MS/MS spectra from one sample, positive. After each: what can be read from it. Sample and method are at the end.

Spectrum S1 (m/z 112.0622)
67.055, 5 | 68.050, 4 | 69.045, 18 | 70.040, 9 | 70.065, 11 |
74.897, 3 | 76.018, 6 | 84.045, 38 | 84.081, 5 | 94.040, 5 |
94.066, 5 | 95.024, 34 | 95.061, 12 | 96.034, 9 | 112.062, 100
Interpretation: The ion is C3H6N5+. Observed at 326 s.

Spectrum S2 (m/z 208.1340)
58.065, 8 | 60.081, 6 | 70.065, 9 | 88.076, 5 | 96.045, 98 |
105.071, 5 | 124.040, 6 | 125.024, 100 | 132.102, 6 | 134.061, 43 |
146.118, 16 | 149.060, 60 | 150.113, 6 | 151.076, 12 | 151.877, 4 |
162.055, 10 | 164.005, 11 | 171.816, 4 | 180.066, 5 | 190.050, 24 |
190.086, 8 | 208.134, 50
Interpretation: The ion is C12H18NO2+. Confidence 0.93. Observed at 316 s.
Fragment ions: 208.134 = C12H18NO2+ (precursor); 151.076 = C9H11O2+ loss of C3H7N; 149.060 = C9H9O2+ loss of C3H9N; 134.061 = C8H8NO+ loss of C4H10O; 132.102 = C6H14NO2+ loss of C6H4; 124.040 = C6H6NO2+ loss of C6H12; 105.071 = C8H9+; 96.045 = C5H6NO+; 88.076 = C4H10NO+; 70.065 = C4H8N+; 60.081 = C3H10N+; 58.065 = C3H8N+

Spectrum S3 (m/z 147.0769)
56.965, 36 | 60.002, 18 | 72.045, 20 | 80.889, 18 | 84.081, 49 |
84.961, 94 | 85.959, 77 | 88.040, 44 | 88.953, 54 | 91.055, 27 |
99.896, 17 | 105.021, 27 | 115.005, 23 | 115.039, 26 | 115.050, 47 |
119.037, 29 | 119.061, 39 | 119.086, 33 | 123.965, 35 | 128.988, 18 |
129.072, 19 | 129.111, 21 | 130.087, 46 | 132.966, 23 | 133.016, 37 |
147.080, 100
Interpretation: Ion formula probably C5H11N2O3+. Observed at 334 s.

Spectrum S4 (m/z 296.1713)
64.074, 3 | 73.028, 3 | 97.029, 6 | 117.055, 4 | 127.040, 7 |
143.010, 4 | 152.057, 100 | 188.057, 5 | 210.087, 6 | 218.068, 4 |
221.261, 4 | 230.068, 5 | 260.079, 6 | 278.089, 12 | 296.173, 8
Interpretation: Ion formula probably C12H26NO7+. This scan alone may not settle the call. Some main peaks are unassigned, so the spectrum may be mixed. Observed at 315 s.

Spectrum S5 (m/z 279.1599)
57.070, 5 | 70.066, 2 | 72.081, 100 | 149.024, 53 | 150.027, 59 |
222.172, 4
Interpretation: The ion is C16H23O4+. Some main peaks are unassigned, so the spectrum may be mixed. Observed at 319 s.

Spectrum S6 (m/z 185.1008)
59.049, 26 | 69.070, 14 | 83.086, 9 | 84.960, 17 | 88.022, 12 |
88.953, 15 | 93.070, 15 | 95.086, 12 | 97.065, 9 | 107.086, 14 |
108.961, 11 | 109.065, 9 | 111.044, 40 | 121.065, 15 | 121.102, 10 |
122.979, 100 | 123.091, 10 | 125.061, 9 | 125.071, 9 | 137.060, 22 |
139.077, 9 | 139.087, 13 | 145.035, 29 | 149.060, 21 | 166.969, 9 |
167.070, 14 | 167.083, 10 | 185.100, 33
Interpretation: Ion formula probably C9H14NO3+. What was isolated is the M+1 isotope of that ion. Observed at 334 s.

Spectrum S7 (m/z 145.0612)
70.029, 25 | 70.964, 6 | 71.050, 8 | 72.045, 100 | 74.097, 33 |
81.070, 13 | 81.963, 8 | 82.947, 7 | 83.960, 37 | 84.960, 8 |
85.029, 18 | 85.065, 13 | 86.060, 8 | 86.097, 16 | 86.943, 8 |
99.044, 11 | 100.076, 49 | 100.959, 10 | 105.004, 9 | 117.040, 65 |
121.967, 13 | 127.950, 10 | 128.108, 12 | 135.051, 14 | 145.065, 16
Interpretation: The ion is C5H9N2O3+. This scan alone may not settle the call. Observed at 336 s.

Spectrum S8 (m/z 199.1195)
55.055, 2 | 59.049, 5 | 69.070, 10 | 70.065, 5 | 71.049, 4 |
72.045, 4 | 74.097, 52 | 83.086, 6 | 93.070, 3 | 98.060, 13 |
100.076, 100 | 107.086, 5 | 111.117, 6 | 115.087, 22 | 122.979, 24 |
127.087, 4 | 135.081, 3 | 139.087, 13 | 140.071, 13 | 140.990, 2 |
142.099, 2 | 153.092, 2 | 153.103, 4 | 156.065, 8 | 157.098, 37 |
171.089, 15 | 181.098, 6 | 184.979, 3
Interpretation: Ion C8H15N4O2+, likely [M+H]+ of C8H14N4O2; structure open. Confidence 0.81. Observed at 338 s.
Fragment ions: 171.089 = C6H11N4O2+ loss of C2H4; 157.098 = C7H13N2O2+ loss of CH2N2; 140.071 = C7H10NO2+ loss of CH5N3; 139.087 = C7H11N2O+ loss of CH4N2O; 115.087 = C5H11N2O+ loss of C3H4N2O; 100.076 = C5H10NO+ loss of C3H5N3O; 98.060 = C5H8NO+; 83.086 = C6H11+; 74.097 = C4H12N+; 70.065 = C4H8N+; 69.070 = C5H9+; 59.049 = C3H7O+

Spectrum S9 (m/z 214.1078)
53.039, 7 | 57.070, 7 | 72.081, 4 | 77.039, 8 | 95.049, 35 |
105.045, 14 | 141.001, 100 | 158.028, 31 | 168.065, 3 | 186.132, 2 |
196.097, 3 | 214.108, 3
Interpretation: Ion formula probably C10H16NO4+. This spectrum alone may not be enough to confirm it. Some main peaks are unassigned, so the spectrum may be mixed. Observed at 317 s.

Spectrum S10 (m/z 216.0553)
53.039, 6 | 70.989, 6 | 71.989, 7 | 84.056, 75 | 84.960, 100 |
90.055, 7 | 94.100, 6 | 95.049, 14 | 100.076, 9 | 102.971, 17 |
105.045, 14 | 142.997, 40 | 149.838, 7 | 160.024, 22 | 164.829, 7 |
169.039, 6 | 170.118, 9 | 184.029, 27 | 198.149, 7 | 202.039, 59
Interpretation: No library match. No confident formula. Losses from the precursor: CH4O to 184.029. Fragments with one fitting formula: 105.045 C6H5N2+, 100.076 C5H10NO+, 95.049 C6H7O+, 90.055 C3H8NO2+, 84.056 C3H6N3+, 53.039 C4H5+. Observed at 328 s.

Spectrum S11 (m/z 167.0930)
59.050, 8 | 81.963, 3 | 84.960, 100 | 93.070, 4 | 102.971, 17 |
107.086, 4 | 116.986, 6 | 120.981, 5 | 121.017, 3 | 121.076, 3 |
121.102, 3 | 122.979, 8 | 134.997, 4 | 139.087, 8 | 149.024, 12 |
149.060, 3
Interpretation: Ion formula probably C7H11N4O+. This spectrum alone may not be enough to confirm it. Some main peaks are unassigned, so the spectrum may be mixed. Observed at 324 s.

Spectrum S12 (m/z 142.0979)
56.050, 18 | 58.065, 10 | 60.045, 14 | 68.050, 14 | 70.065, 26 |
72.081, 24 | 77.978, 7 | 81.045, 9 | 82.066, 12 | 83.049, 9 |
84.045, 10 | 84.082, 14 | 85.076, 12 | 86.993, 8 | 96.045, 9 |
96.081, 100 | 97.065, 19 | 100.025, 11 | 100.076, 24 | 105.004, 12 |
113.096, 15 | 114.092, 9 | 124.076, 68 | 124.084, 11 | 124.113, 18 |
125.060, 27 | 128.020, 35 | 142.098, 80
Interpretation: The ion is C6H12N3O+. May be an in-source fragment. Observed at 336 s.

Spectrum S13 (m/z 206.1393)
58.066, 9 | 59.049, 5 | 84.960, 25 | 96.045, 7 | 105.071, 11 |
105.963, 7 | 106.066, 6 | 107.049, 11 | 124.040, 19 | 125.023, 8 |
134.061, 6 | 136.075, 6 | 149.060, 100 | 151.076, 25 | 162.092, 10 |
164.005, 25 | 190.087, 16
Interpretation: Ion formula probably C9H20NO4+. This scan alone may not settle the call. Some main peaks are unassigned, so the spectrum may be mixed. Observed at 331 s.

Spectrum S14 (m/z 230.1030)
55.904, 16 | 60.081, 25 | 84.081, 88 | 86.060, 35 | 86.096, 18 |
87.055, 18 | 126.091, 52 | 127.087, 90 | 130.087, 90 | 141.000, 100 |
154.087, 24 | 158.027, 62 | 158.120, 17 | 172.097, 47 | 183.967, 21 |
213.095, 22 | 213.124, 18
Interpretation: Ion formula probably C10H16NO5+. Confidence 0.57. Observed at 317 s.
Fragment ions: 172.097 = C8H14NO3+ loss of C2H2O2; 154.087 = C8H12NO2+ loss of C2H4O3; 130.087 = C6H12NO2+; 126.091 = C7H12NO+; 86.096 = C5H12N+; 86.060 = C4H8NO+; 84.081 = C5H10N+; 60.081 = C3H10N+

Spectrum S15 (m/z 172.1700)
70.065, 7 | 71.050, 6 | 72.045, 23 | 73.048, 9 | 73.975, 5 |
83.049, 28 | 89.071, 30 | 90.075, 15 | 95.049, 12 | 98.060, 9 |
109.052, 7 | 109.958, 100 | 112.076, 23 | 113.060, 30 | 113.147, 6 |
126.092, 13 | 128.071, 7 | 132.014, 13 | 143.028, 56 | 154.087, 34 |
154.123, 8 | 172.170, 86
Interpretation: Ion formula probably C10H22NO+. This scan alone may not settle the call. Observed at 332 s.

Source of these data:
Acquired on: Q Exactive
Preparation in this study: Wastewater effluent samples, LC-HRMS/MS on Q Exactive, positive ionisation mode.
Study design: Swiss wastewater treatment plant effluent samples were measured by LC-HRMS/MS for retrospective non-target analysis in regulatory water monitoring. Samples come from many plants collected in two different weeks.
Material: wastewater effluent
Method: positive mode LC-MS/MS Q Exactive
Title: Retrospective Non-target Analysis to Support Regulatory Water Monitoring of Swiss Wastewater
